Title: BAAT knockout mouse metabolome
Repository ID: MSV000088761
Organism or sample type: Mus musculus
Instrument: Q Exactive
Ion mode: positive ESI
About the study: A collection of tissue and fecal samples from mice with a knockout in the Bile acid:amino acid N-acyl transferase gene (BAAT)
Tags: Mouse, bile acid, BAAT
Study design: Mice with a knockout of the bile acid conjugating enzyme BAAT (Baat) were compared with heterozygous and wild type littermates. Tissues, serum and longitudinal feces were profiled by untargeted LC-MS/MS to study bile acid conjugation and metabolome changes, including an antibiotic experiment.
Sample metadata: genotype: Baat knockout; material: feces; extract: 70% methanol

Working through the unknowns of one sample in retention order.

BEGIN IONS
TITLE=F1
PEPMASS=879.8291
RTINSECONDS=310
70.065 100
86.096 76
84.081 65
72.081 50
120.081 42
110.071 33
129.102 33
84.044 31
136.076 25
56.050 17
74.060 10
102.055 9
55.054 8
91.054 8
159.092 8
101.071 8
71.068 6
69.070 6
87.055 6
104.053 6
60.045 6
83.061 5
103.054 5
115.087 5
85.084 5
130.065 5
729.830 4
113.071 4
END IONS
By mass alone: 159.092 C10H11N2+, 136.076 C8H10NO+, 129.102 C6H13N2O+, 120.081 C8H10N+, 115.087 C5H11N2O+, 110.071 C5H8N3+, 103.054 C8H7+, 102.055 C4H8NO2+, 101.071 C4H9N2O+, 91.054 C7H7+, 87.055 C3H7N2O+, 86.096 C5H12N+, 84.081 C5H10N+, 84.044 C4H6NO+, 83.061 C4H7N2+, 74.060 C3H8NO+, 72.081 C4H10N+, 70.065 C4H8N+, 69.070 C5H9+, 60.045 C2H6NO+, 56.050 C3H6N+, 55.054 C4H7+. Often a marker: 136.076 (tyrosine immonium), 120.081 (phenylalanine immonium), 110.071 (histidine immonium); isomers are possible.

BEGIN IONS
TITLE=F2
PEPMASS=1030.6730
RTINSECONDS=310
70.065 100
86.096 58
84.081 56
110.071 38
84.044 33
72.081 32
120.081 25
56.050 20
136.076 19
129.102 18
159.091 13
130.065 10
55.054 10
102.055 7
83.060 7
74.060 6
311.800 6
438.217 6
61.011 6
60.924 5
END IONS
By mass alone: 159.091 C10H11N2+, 136.076 C8H10NO+, 130.065 C9H8N+, 129.102 C6H13N2O+, 120.081 C8H10N+, 110.071 C5H8N3+, 102.055 C4H8NO2+, 86.096 C5H12N+, 84.081 C5H10N+, 84.044 C4H6NO+, 83.060 C4H7N2+, 74.060 C3H8NO+, 72.081 C4H10N+, 70.065 C4H8N+, 56.050 C3H6N+, 55.054 C4H7+. Often a marker: 136.076 (tyrosine immonium), 120.081 (phenylalanine immonium), 110.071 (histidine immonium); isomers are possible.

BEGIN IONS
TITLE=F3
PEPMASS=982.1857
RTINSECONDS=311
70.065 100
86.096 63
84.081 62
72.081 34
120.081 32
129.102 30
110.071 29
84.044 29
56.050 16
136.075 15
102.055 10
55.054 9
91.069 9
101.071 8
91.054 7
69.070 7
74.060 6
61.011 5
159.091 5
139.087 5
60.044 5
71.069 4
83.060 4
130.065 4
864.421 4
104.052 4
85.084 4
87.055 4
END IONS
By mass alone: 159.091 C10H11N2+, 139.087 C7H11N2O+, 136.075 C8H10NO+, 129.102 C6H13N2O+, 120.081 C8H10N+, 110.071 C5H8N3+, 102.055 C4H8NO2+, 101.071 C4H9N2O+, 91.054 C7H7+, 86.096 C5H12N+, 84.081 C5H10N+, 84.044 C4H6NO+, 74.060 C3H8NO+, 72.081 C4H10N+, 70.065 C4H8N+, 69.070 C5H9+, 56.050 C3H6N+, 55.054 C4H7+. Often a marker: 136.075 (tyrosine immonium), 120.081 (phenylalanine immonium), 110.071 (histidine immonium); isomers are possible.

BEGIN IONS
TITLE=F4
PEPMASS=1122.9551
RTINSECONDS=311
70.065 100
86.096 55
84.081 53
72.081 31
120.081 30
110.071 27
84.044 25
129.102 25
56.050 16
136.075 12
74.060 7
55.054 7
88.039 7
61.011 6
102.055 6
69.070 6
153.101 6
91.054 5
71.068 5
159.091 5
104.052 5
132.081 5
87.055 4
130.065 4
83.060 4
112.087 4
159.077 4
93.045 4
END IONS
By mass alone: 136.075 C8H10NO+, 129.102 C6H13N2O+, 120.081 C8H10N+, 110.071 C5H8N3+, 102.055 C4H8NO2+, 88.039 C3H6NO2+, 86.096 C5H12N+, 84.081 C5H10N+, 84.044 C4H6NO+, 74.060 C3H8NO+, 72.081 C4H10N+, 70.065 C4H8N+, 69.070 C5H9+, 56.050 C3H6N+, 55.054 C4H7+. Often a marker: 120.081 (phenylalanine immonium), 110.071 (histidine immonium), 86.096 (leucine or isoleucine immonium); isomers are possible.

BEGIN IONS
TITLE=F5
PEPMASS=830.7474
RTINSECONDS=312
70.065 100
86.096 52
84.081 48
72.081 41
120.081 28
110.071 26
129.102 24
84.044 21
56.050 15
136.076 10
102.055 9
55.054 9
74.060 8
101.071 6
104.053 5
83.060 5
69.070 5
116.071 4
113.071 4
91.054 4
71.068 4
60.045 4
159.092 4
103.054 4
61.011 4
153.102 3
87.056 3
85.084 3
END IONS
By mass alone: 136.076 C8H10NO+, 129.102 C6H13N2O+, 120.081 C8H10N+, 110.071 C5H8N3+, 102.055 C4H8NO2+, 101.071 C4H9N2O+, 86.096 C5H12N+, 84.081 C5H10N+, 84.044 C4H6NO+, 83.060 C4H7N2+, 74.060 C3H8NO+, 72.081 C4H10N+, 70.065 C4H8N+, 69.070 C5H9+, 56.050 C3H6N+, 55.054 C4H7+. Often a marker: 120.081 (phenylalanine immonium), 110.071 (histidine immonium), 86.096 (leucine or isoleucine immonium); isomers are possible.

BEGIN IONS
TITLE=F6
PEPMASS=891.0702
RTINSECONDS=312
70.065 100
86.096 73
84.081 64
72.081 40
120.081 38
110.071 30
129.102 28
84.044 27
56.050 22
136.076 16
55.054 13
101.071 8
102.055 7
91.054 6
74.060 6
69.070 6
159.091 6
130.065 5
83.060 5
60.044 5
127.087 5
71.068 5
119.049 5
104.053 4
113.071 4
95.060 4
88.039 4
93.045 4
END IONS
By mass alone: 159.091 C10H11N2+, 136.076 C8H10NO+, 130.065 C9H8N+, 129.102 C6H13N2O+, 120.081 C8H10N+, 110.071 C5H8N3+, 102.055 C4H8NO2+, 101.071 C4H9N2O+, 91.054 C7H7+, 86.096 C5H12N+, 84.081 C5H10N+, 84.044 C4H6NO+, 83.060 C4H7N2+, 74.060 C3H8NO+, 72.081 C4H10N+, 70.065 C4H8N+, 69.070 C5H9+, 60.044 C2H6NO+, 56.050 C3H6N+, 55.054 C4H7+. Often a marker: 136.076 (tyrosine immonium), 120.081 (phenylalanine immonium), 110.071 (histidine immonium); isomers are possible.

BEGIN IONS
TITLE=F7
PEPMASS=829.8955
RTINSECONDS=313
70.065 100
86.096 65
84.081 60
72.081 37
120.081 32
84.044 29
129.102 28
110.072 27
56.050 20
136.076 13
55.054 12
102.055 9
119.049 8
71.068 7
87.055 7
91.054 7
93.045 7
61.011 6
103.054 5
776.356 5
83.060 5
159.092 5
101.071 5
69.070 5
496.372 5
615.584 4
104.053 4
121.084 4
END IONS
By mass alone: 136.076 C8H10NO+, 129.102 C6H13N2O+, 120.081 C8H10N+, 103.054 C8H7+, 102.055 C4H8NO2+, 93.045 C5H5N2+, 91.054 C7H7+, 87.055 C3H7N2O+, 86.096 C5H12N+, 84.081 C5H10N+, 84.044 C4H6NO+, 83.060 C4H7N2+, 72.081 C4H10N+, 70.065 C4H8N+, 56.050 C3H6N+, 55.054 C4H7+. Often a marker: 120.081 (phenylalanine immonium), 86.096 (leucine or isoleucine immonium), 84.081 (lysine or pipecolate immonium); isomers are possible.

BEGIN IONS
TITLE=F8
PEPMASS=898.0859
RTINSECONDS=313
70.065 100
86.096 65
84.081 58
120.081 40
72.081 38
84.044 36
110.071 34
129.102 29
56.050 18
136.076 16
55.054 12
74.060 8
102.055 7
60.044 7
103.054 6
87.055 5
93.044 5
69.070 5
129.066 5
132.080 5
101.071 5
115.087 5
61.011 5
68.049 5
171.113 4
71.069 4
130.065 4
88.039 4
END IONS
By mass alone: 136.076 C8H10NO+, 129.102 C6H13N2O+, 120.081 C8H10N+, 110.071 C5H8N3+, 103.054 C8H7+, 102.055 C4H8NO2+, 93.044 C5H5N2+, 87.055 C3H7N2O+, 86.096 C5H12N+, 84.081 C5H10N+, 84.044 C4H6NO+, 74.060 C3H8NO+, 72.081 C4H10N+, 70.065 C4H8N+, 60.044 C2H6NO+, 56.050 C3H6N+, 55.054 C4H7+. Often a marker: 136.076 (tyrosine immonium), 120.081 (phenylalanine immonium), 110.071 (histidine immonium); isomers are possible.

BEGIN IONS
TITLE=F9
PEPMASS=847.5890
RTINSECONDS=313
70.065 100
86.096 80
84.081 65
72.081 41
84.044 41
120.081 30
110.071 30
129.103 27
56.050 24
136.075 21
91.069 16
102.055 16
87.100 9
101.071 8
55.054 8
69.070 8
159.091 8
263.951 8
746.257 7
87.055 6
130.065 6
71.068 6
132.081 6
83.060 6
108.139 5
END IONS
By mass alone: 159.091 C10H11N2+, 136.075 C8H10NO+, 132.081 C9H10N+, 130.065 C9H8N+, 129.103 C6H13N2O+, 120.081 C8H10N+, 110.071 C5H8N3+, 102.055 C4H8NO2+, 101.071 C4H9N2O+, 87.055 C3H7N2O+, 86.096 C5H12N+, 84.081 C5H10N+, 84.044 C4H6NO+, 83.060 C4H7N2+, 72.081 C4H10N+, 70.065 C4H8N+, 69.070 C5H9+, 56.050 C3H6N+, 55.054 C4H7+. Often a marker: 136.075 (tyrosine immonium), 120.081 (phenylalanine immonium), 110.071 (histidine immonium); isomers are possible.

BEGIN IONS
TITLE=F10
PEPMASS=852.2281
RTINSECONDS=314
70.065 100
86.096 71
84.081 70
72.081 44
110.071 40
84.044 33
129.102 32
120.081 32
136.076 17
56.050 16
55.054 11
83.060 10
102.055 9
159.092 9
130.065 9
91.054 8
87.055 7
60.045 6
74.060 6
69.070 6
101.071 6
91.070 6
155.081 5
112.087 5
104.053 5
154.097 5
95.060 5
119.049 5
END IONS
By mass alone: 159.092 C10H11N2+, 136.076 C8H10NO+, 130.065 C9H8N+, 129.102 C6H13N2O+, 120.081 C8H10N+, 110.071 C5H8N3+, 102.055 C4H8NO2+, 101.071 C4H9N2O+, 91.054 C7H7+, 87.055 C3H7N2O+, 86.096 C5H12N+, 84.081 C5H10N+, 84.044 C4H6NO+, 83.060 C4H7N2+, 74.060 C3H8NO+, 72.081 C4H10N+, 70.065 C4H8N+, 69.070 C5H9+, 60.045 C2H6NO+, 56.050 C3H6N+, 55.054 C4H7+. Often a marker: 136.076 (tyrosine immonium), 120.081 (phenylalanine immonium), 110.071 (histidine immonium); isomers are possible.

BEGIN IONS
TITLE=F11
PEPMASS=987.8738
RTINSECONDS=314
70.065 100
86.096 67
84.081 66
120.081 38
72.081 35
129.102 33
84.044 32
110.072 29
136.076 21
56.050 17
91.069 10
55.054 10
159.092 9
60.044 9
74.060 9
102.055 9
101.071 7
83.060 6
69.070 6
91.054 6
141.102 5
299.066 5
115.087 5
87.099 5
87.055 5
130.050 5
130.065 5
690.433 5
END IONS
By mass alone: 159.092 C10H11N2+, 141.102 C7H13N2O+, 136.076 C8H10NO+, 129.102 C6H13N2O+, 120.081 C8H10N+, 115.087 C5H11N2O+, 102.055 C4H8NO2+, 101.071 C4H9N2O+, 91.054 C7H7+, 86.096 C5H12N+, 84.081 C5H10N+, 84.044 C4H6NO+, 83.060 C4H7N2+, 74.060 C3H8NO+, 72.081 C4H10N+, 70.065 C4H8N+, 69.070 C5H9+, 60.044 C2H6NO+, 56.050 C3H6N+, 55.054 C4H7+. Often a marker: 136.076 (tyrosine immonium), 120.081 (phenylalanine immonium), 86.096 (leucine or isoleucine immonium); isomers are possible.

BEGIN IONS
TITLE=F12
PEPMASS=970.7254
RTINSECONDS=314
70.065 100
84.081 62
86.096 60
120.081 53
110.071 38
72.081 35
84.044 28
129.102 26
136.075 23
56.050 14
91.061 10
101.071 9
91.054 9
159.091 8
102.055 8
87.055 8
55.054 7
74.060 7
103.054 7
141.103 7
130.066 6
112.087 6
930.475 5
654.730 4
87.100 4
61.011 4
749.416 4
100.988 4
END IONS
By mass alone: 159.091 C10H11N2+, 141.103 C7H13N2O+, 136.075 C8H10NO+, 129.102 C6H13N2O+, 120.081 C8H10N+, 112.087 C5H10N3+, 110.071 C5H8N3+, 103.054 C8H7+, 102.055 C4H8NO2+, 101.071 C4H9N2O+, 91.054 C7H7+, 87.055 C3H7N2O+, 86.096 C5H12N+, 84.081 C5H10N+, 84.044 C4H6NO+, 74.060 C3H8NO+, 72.081 C4H10N+, 70.065 C4H8N+, 56.050 C3H6N+, 55.054 C4H7+. Often a marker: 136.075 (tyrosine immonium), 120.081 (phenylalanine immonium), 110.071 (histidine immonium); isomers are possible.

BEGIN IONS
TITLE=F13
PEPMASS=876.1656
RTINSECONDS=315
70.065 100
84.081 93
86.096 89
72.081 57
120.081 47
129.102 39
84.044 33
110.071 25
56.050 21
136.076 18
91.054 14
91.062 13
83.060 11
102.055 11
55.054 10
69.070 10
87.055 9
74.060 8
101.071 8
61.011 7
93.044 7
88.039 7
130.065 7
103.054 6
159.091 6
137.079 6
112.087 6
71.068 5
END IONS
By mass alone: 159.091 C10H11N2+, 136.076 C8H10NO+, 130.065 C9H8N+, 129.102 C6H13N2O+, 120.081 C8H10N+, 110.071 C5H8N3+, 103.054 C8H7+, 102.055 C4H8NO2+, 101.071 C4H9N2O+, 93.044 C5H5N2+, 91.054 C7H7+, 88.039 C3H6NO2+, 87.055 C3H7N2O+, 86.096 C5H12N+, 84.081 C5H10N+, 84.044 C4H6NO+, 83.060 C4H7N2+, 74.060 C3H8NO+, 72.081 C4H10N+, 70.065 C4H8N+, 69.070 C5H9+, 56.050 C3H6N+, 55.054 C4H7+. Often a marker: 136.076 (tyrosine immonium), 120.081 (phenylalanine immonium), 110.071 (histidine immonium); isomers are possible.

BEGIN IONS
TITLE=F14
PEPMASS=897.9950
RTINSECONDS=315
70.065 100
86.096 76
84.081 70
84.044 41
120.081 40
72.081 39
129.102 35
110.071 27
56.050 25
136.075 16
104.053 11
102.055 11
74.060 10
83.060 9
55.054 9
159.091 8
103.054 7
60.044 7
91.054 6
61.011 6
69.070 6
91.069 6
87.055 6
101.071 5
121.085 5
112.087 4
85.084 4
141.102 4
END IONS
By mass alone: 159.091 C10H11N2+, 136.075 C8H10NO+, 129.102 C6H13N2O+, 120.081 C8H10N+, 110.071 C5H8N3+, 103.054 C8H7+, 102.055 C4H8NO2+, 101.071 C4H9N2O+, 91.054 C7H7+, 87.055 C3H7N2O+, 86.096 C5H12N+, 84.081 C5H10N+, 84.044 C4H6NO+, 83.060 C4H7N2+, 74.060 C3H8NO+, 72.081 C4H10N+, 70.065 C4H8N+, 69.070 C5H9+, 60.044 C2H6NO+, 56.050 C3H6N+, 55.054 C4H7+. Often a marker: 136.075 (tyrosine immonium), 120.081 (phenylalanine immonium), 110.071 (histidine immonium); isomers are possible.

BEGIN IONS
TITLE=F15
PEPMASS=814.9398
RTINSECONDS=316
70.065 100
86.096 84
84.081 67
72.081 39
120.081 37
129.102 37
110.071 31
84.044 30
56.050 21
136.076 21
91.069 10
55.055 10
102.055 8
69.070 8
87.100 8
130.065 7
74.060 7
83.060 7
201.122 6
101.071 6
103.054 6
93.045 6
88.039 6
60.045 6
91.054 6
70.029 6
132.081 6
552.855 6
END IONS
By mass alone: 136.076 C8H10NO+, 132.081 C9H10N+, 130.065 C9H8N+, 129.102 C6H13N2O+, 120.081 C8H10N+, 110.071 C5H8N3+, 103.054 C8H7+, 102.055 C4H8NO2+, 101.071 C4H9N2O+, 93.045 C5H5N2+, 91.054 C7H7+, 88.039 C3H6NO2+, 86.096 C5H12N+, 84.081 C5H10N+, 84.044 C4H6NO+, 83.060 C4H7N2+, 74.060 C3H8NO+, 72.081 C4H10N+, 70.065 C4H8N+, 70.029 C3H4NO+, 69.070 C5H9+, 60.045 C2H6NO+, 56.050 C3H6N+, 55.055 C4H7+. Often a marker: 136.076 (tyrosine immonium), 120.081 (phenylalanine immonium), 110.071 (histidine immonium); isomers are possible.
